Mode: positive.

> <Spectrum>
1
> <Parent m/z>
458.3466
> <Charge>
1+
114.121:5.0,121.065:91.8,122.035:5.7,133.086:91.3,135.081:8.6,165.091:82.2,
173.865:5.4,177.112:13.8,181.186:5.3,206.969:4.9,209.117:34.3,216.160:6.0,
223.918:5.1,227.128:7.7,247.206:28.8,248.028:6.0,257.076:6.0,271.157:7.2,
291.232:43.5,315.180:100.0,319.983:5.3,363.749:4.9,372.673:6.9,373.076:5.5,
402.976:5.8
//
[M+NH4]+ of C25H44O6; a weak lead is CCCCCCC(C)(C)c1ccc(OCCOCCOCCOCCOCCO)cc1 or something close to it. Estimated probability 0.52. RT 17.9 min.
Peak formulas, by exact mass: 315.180 C16H27O6+; 247.206 C17H27O+; 227.128 C12H19O4+; 209.117 C12H17O3+; 165.091 C10H13O2+; 121.065 C8H9O+
Candidates for C25H44O6 [M+NH4]+, with the chance of each: CCCCCCC(C)(C)c1ccc(OCCOCCOCCOCCOCCO)cc1, p=0.26; CCCCCCCCCc1ccc(OCCOCCOCCOCCOCCO)cc1, p=0.11; CCCCCC(C)(CC)c1ccc(OCCOCCOCCOCCOCCO)cc1, p=0.04; CCC(C)CCC(CC)c1ccc(OCCOCCOCCOCCOCCO)cc1, p=0.04; something else, p=0.55

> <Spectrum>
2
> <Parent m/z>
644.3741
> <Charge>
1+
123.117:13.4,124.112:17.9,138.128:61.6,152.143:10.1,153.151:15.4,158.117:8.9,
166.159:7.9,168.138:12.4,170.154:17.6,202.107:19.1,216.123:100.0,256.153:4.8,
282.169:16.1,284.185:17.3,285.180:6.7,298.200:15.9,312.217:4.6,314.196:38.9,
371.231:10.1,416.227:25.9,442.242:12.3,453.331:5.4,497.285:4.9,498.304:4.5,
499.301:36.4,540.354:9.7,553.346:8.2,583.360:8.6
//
Low-mass fragments fit 168.138 C10H18NO+, 166.159 C11H20N+, 158.117 C8H16NO2+, 152.143 C10H18N+, 138.128 C9H16N+, 124.112 C8H14N+, 123.117 C9H15+. Tentative formulas, best first: C34H55NNaO9+ 0.12. RT 19.0 min.

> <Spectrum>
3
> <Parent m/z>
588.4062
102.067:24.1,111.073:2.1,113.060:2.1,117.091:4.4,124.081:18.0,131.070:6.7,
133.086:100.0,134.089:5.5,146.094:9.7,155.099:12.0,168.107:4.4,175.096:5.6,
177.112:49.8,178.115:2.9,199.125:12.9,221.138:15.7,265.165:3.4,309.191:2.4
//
Low-mass fragments fit 133.086 C6H13O3+, 131.070 C6H11O3+. RT 16.9 min.

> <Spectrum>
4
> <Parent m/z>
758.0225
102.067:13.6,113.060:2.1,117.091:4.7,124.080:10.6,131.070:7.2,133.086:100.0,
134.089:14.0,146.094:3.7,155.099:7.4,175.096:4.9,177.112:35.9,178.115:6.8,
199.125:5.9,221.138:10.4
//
Low-mass fragments fit 133.086 C6H13O3+, 131.070 C6H11O3+. RT 15.7 min.

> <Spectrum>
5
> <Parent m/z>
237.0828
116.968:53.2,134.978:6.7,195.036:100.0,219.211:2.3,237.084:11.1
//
Probably not a sample metabolite as such: calcium adduct ion, CaC8H21O3S+. Estimated probability 0.93. RT 19.6 min.

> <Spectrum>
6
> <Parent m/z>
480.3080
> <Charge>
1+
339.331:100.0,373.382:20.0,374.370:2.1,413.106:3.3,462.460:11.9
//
Tentative composition C23H47NO7P+. A better scan would help confirm this. Some main peaks are unassigned, so the spectrum may be mixed. RT 19.8 min.

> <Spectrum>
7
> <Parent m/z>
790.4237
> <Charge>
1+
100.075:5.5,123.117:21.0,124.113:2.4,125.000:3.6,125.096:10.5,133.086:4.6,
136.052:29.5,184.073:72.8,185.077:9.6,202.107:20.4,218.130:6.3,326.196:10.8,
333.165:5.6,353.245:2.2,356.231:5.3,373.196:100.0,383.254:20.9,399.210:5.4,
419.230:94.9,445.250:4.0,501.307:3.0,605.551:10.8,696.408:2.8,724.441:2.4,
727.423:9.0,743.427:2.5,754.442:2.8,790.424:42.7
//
Low-mass fragments fit 125.096 C8H13O+, 123.117 C9H15+. RT 19.5 min.

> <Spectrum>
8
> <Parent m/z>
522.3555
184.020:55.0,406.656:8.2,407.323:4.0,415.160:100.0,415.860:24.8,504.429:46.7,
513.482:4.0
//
Tentative composition C26H53NO7P+. Another ion of the same compound would help confirm this. Some main peaks are unassigned, so the spectrum may be mixed. RT 19.2 min.

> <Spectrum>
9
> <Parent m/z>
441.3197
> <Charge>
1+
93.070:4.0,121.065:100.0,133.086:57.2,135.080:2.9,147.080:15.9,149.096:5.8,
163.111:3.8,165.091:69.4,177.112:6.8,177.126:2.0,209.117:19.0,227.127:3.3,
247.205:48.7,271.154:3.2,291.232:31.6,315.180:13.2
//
[M+H]+ of C25H44O6; a weak lead is CCCCCCCCCc1ccc(OCCOCCOCCOCCOCCO)cc1 or something close to it. Estimated probability 0.52. RT 17.0 min.
Peak formulas, by exact mass: 315.180 C16H27O6+; 291.232 C19H31O2+; 247.205 C17H27O+; 209.117 C12H17O3+; 165.091 C10H13O2+; 149.096 C10H13O+; 147.080 C10H11O+; 121.065 C8H9O+
Candidates for C25H44O6 [M+H]+, with the chance of each: CCCCCCCCCc1ccc(OCCOCCOCCOCCOCCO)cc1, p=0.21; CCCCCCC(C)(C)c1ccc(OCCOCCOCCOCCOCCO)cc1, p=0.09; CCC(C)CCC(CC)c1ccc(OCCOCCOCCOCCOCCO)cc1, p=0.04; something else, p=0.66

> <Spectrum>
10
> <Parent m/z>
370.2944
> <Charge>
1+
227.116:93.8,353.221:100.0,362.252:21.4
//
The ion is C21H40NO4+. A better scan would help confirm this. Some main peaks are unassigned, so the spectrum may be mixed. RT 17.6 min.

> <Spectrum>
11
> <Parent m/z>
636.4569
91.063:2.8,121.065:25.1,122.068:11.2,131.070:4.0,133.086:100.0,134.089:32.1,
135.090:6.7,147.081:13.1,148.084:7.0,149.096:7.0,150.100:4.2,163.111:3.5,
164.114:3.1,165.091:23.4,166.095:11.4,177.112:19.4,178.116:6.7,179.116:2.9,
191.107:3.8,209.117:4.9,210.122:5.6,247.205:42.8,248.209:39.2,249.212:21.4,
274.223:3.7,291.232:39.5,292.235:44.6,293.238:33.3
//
Likely Nonoxynol-9, CCCCCCCCCc1ccc(OCCOCCOCCOCCOCCOCCOCCOCCOCCO)cc1 or a close isomer (C33H60O10, [M+NH4]+). What was isolated is the M+2 isotope of that ion. Estimated probability 0.73. RT 15.8 min.

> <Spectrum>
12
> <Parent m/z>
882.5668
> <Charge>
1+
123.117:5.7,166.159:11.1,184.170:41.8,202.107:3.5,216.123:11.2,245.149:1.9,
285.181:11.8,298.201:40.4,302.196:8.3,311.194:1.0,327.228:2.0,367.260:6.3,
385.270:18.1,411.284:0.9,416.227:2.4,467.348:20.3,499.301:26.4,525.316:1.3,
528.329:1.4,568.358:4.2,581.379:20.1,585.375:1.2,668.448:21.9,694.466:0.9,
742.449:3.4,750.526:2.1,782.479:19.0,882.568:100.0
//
Low-mass fragments fit 166.159 C11H20N+, 123.117 C9H15+. RT 16.5 min.

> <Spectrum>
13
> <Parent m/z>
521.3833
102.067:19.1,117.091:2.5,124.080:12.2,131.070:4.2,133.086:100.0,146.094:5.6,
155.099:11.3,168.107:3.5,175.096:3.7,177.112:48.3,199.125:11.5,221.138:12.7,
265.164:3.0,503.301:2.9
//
Low-mass fragments fit 133.086 C6H13O3+. Tentative formulas, best first: C31H53O6+ 0.45. RT 19.2 min.

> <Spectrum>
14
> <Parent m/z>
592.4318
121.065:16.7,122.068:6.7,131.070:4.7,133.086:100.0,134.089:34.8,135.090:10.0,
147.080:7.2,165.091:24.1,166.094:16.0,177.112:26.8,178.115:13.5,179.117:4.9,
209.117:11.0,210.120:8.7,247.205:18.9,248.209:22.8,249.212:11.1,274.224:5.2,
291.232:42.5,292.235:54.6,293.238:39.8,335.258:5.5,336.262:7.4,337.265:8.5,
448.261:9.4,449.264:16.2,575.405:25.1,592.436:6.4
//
Losses from the precursor: NH3 to 575.405. Low-mass fragments fit 133.086 C6H13O3+, 121.065 C8H9O+. RT 16.2 min.

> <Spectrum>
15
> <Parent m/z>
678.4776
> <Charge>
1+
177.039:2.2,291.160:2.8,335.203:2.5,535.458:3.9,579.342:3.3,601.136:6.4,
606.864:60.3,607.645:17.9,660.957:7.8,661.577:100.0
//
The ion is C35H68NO11+. A better scan would help confirm this. Some main peaks are unassigned, so the spectrum may be mixed. RT 16.4 min.

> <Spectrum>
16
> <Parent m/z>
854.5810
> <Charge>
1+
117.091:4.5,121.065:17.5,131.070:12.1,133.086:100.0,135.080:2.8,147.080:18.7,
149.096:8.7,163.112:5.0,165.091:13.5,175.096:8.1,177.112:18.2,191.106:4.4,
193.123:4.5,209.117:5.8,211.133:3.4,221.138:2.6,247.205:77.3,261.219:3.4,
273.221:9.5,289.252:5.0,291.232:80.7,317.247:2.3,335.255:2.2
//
[M+NH4]+ of C43H80O15; a weak lead is CCCCCCCCCc1ccc(OCCOCCOCCOCCOCCOCCOCCOCCOCCOCCOCCOCCOCCOCCO)cc1 or something close to it. Likely class: Phenol ethers. Estimated probability 0.52. RT 14.7 min.
Peak formulas, by exact mass: 291.232 C19H31O2+; 289.252 C20H33O+; 273.221 C19H29O+; 247.205 C17H27O+; 209.117 C12H17O3+; 193.123 C12H17O2+; 191.106 C12H15O2+; 177.112 C8H17O4+; 175.096 C8H15O4+; 165.091 C10H13O2+; 163.112 C11H15O+; 149.096 C10H13O+; 147.080 C10H11O+; 133.086 C6H13O3+; 131.070 C6H11O3+; 121.065 C8H9O+; 117.091 C6H13O2+
Candidates for C43H80O15 [M+NH4]+, with the chance of each: CCCCCCCCCc1ccc(OCCOCCOCCOCCOCCOCCOCCOCCOCCOCCOCCOCCOCCOCCO)cc1, p=0.23; CCC(C)CCC(CC)c1ccc(OCCOCCOCCOCCOCCOCCOCCOCCOCCOCCOCCOCCOCCOCCO)cc1, p=0.04; CCCCCCC(C)(C)c1ccc(OCCOCCOCCOCCOCCOCCOCCOCCOCCOCCOCCOCCOCCOCCO)cc1, p=0.03; something else, p=0.70

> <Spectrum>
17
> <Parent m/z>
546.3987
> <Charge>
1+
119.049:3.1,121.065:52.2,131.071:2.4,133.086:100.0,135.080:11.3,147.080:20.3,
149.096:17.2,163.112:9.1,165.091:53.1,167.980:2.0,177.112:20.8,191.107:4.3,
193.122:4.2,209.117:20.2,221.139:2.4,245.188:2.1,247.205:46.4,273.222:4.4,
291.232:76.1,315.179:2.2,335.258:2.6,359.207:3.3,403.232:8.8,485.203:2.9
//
[M+NH4]+ of C29H52O8; a weak lead is CCCCCCCCCc1ccc(OCCOCCOCCOCCOCCOCCOCCO)cc1 or something close to it. Estimated probability 0.51. RT 17.0 min.
Peak formulas, by exact mass: 403.232 C20H35O8+; 291.232 C19H31O2+; 273.222 C19H29O+; 247.205 C17H27O+; 209.117 C12H17O3+; 193.122 C12H17O2+; 191.107 C12H15O2+; 165.091 C10H13O2+; 163.112 C11H15O+; 149.096 C10H13O+; 147.080 C10H11O+; 135.080 C9H11O+; 121.065 C8H9O+
Candidates for C29H52O8 [M+NH4]+, with the chance of each: CCCCCCCCCc1ccc(OCCOCCOCCOCCOCCOCCOCCO)cc1, p=0.11; CCCCCCC(C)(C)c1ccc(OCCOCCOCCOCCOCCOCCOCCO)cc1, p=0.11; something else, p=0.78

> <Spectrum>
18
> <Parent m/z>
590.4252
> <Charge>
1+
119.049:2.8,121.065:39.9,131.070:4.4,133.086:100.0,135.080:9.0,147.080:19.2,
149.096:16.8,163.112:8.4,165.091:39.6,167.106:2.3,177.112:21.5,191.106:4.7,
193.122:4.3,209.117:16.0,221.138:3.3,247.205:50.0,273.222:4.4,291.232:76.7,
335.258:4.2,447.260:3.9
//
[M+NH4]+ of C31H56O9; a weak lead is CCCCCCCCCc1ccc(OCCOCCOCCOCCOCCOCCOCCOCCO)cc1 or something close to it. Estimated probability 0.52. RT 16.7 min.
Peak formulas, by exact mass: 291.232 C19H31O2+; 273.222 C19H29O+; 247.205 C17H27O+; 209.117 C12H17O3+; 193.122 C12H17O2+; 191.106 C12H15O2+; 165.091 C10H13O2+; 163.112 C11H15O+; 149.096 C10H13O+; 147.080 C10H11O+; 135.080 C9H11O+; 131.070 C6H11O3+; 121.065 C8H9O+
Candidates for C31H56O9 [M+NH4]+, with the chance of each: CCCCCCCCCc1ccc(OCCOCCOCCOCCOCCOCCOCCOCCO)cc1, p=0.17; CCCCCCC(C)(C)c1ccc(OCCOCCOCCOCCOCCOCCOCCOCCO)cc1, p=0.06; CCC(C)CCC(CC)c1ccc(OCCOCCOCCOCCOCCOCCOCCOCCO)cc1, p=0.04; CCCCC(CCCC)c1ccc(OCCOCCOCCOCCOCCOCCOCCOCCO)cc1, p=0.04; CCCCCC(C)(CC)c1ccc(OCCOCCOCCOCCOCCOCCOCCOCCO)cc1, p=0.03; something else, p=0.66

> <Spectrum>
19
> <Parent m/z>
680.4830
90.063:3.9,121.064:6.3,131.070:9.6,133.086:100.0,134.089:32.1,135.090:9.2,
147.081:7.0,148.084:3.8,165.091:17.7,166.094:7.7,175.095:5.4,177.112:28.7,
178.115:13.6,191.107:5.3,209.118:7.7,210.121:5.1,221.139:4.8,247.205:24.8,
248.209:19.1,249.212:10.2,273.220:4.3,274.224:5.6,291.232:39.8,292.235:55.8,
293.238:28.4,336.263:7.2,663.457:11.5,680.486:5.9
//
Losses from the precursor: NH3 to 663.457. Low-mass fragments fit 133.086 C6H13O3+. RT 15.8 min.

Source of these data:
Organism or sample type: Papio anubis
Mass spectrometer: LTQ Orbitrap Velos (Thermo Scientific)
Sample metadata: material: fetal cardiac tissue
Project: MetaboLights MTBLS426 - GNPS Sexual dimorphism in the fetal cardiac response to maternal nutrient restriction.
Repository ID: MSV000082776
